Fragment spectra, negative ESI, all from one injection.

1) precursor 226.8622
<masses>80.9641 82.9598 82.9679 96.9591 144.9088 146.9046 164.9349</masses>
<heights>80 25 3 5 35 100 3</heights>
Likely inorganic or metal-containing ion. RT 12.8 min. CE 30.

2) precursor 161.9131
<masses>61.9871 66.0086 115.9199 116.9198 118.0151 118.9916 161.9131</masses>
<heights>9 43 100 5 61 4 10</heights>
Likely inorganic or metal-containing ion. The spectrum may be mixed. RT 12.8 min. CE 30.

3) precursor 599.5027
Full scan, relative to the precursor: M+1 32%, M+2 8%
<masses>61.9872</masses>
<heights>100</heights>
Likely inorganic or metal-containing ion. RT 12.8 min. CE 30.

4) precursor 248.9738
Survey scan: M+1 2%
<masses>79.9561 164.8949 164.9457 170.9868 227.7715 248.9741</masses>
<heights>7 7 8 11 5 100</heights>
Likely inorganic or metal-containing ion. RT 12.8 min. CE 30.

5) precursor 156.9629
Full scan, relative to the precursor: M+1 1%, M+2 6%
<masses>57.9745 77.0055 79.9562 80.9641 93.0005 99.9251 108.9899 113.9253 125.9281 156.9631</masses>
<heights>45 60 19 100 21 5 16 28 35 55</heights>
Likely inorganic or metal-containing ion. RT 12.8 min. CE 30.

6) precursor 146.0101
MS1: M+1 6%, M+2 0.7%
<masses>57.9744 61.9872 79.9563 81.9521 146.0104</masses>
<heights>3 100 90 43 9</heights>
Likely inorganic or metal-containing ion. RT 12.8 min. CE 30.

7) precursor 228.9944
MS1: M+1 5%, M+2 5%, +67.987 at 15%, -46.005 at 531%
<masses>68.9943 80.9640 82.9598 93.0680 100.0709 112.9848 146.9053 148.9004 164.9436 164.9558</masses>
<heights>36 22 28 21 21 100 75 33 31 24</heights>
Likely inorganic or metal-containing ion. RT 12.8 min. CE 30.

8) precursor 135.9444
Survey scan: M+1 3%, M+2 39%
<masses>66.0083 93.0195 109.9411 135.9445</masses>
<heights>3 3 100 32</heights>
Likely inorganic or metal-containing ion. RT 12.8 min. CE 30.

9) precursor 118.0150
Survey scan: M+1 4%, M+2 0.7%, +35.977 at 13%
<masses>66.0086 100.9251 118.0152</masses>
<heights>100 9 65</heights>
Ion formula C3H4NO4-; adduct and structure open. A better scan would help confirm this. RT 12.8 min. CE 30.

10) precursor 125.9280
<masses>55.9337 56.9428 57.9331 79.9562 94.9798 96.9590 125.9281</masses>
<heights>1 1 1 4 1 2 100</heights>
Likely inorganic or metal-containing ion. A better scan would help confirm this. RT 12.8 min. CE 30.

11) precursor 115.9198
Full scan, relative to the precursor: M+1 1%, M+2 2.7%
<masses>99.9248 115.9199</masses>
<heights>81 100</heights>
Likely inorganic or metal-containing ion. RT 12.8 min. CE 30.

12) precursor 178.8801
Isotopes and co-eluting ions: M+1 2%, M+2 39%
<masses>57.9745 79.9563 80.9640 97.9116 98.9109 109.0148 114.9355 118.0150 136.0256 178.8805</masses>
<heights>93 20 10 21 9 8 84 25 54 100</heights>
Likely inorganic or metal-containing ion. RT 12.8 min. CE 30.

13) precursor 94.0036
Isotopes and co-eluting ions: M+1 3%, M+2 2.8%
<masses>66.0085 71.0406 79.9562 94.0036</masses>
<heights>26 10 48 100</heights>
Likely inorganic or metal-containing ion. A better scan would help confirm this. RT 12.9 min. CE 30.

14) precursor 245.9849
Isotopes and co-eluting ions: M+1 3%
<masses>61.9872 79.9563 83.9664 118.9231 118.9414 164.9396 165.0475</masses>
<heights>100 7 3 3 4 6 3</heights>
Likely inorganic or metal-containing ion. RT 12.9 min. CE 30.

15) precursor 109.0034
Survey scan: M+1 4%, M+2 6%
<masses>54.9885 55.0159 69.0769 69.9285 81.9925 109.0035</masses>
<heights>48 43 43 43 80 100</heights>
Likely inorganic or metal-containing ion. A better scan would help confirm this. RT 12.9 min. CE 30.

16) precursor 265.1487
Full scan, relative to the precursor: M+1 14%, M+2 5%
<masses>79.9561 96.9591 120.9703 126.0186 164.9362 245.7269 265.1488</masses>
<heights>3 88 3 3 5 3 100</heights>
Ion formula C12H25O4S-; adduct and structure open. A better scan would help confirm this. RT 12.9 min. CE 30.

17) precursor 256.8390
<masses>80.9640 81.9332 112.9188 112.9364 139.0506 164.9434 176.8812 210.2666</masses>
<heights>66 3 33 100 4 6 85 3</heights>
Likely inorganic or metal-containing ion. RT 12.9 min. CE 30.

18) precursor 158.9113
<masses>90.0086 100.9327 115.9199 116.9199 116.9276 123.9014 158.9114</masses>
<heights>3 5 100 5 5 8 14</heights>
Likely inorganic or metal-containing ion. The spectrum may be mixed. RT 12.9 min. CE 30.

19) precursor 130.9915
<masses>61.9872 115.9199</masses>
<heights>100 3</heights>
Likely inorganic or metal-containing ion. RT 12.9 min. CE 30.

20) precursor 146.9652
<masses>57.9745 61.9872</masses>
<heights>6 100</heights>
Likely inorganic or metal-containing ion. RT 12.9 min. CE 30.

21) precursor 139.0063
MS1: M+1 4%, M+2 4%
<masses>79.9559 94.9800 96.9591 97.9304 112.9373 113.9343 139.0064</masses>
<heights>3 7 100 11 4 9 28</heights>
Ion C3H7O4S-, likely [M-H]- of C3H8O4S; structure open. RT 12.9 min. CE 30.

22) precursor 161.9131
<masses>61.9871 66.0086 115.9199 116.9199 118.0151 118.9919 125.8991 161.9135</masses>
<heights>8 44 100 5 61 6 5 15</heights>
Likely inorganic or metal-containing ion. The spectrum may be mixed. RT 12.9 min. CE 30.

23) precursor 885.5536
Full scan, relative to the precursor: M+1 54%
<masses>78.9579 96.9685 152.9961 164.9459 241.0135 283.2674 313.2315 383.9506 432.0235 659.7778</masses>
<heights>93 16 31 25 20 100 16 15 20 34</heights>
Ion formula C47H82O13P-; adduct and structure open. A better scan would help confirm this. RT 12.9 min. CE 30.

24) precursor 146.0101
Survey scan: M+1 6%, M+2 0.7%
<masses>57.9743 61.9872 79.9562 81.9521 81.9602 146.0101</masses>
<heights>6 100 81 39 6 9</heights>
Likely inorganic or metal-containing ion. RT 12.9 min. CE 30.

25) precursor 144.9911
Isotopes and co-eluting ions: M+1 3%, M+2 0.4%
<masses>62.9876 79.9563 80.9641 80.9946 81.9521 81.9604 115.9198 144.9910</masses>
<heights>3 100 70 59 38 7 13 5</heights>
Likely inorganic or metal-containing ion. RT 12.9 min. CE 30.

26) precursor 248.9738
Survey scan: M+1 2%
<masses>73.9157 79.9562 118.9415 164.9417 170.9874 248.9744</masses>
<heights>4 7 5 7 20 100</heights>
Likely inorganic or metal-containing ion. RT 12.9 min. CE 30.

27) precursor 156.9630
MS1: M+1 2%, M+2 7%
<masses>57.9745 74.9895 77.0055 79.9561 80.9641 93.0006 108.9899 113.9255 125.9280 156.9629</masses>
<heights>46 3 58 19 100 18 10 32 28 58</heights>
Likely inorganic or metal-containing ion. RT 12.9 min. CE 30.

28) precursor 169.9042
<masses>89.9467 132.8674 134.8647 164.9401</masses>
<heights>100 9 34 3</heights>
Likely inorganic or metal-containing ion. The spectrum may be mixed. RT 12.9 min. CE 30.

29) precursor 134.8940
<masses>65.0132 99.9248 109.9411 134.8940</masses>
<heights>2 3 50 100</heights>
Likely inorganic or metal-containing ion. RT 12.9 min. CE 30.

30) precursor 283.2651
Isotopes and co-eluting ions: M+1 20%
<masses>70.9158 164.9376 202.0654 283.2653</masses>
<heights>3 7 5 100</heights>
Best ion formula, uncertain: C18H35O2-. A better scan would help confirm this. RT 13.0 min. CE 30.

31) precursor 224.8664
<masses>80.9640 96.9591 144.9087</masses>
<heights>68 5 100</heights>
Likely inorganic or metal-containing ion. RT 13.0 min. CE 30.

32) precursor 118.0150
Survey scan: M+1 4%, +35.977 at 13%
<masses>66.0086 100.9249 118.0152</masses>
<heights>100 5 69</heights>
Ion formula C3H4NO4-; adduct and structure open. A better scan would help confirm this. RT 13.0 min. CE 30.

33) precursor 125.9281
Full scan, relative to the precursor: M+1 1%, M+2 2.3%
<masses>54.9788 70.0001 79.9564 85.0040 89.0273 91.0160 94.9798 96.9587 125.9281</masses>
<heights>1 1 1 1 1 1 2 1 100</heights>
Likely inorganic or metal-containing ion. RT 13.0 min. CE 30.

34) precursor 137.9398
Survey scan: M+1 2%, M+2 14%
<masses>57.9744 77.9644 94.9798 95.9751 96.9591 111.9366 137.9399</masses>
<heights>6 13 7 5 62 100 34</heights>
Likely inorganic or metal-containing ion. RT 13.0 min. CE 30.

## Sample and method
Source: Homo sapiens
Acquired on: Thermo Q Exactive Orbitrap
Sample: material: cultured cells; method: negative mode, reversed phase; strain: T24 bladder cancer cell line; time: 24 h; sample source: T24 cells; treatment: Hypoxia plus glucose restriction
Dataset: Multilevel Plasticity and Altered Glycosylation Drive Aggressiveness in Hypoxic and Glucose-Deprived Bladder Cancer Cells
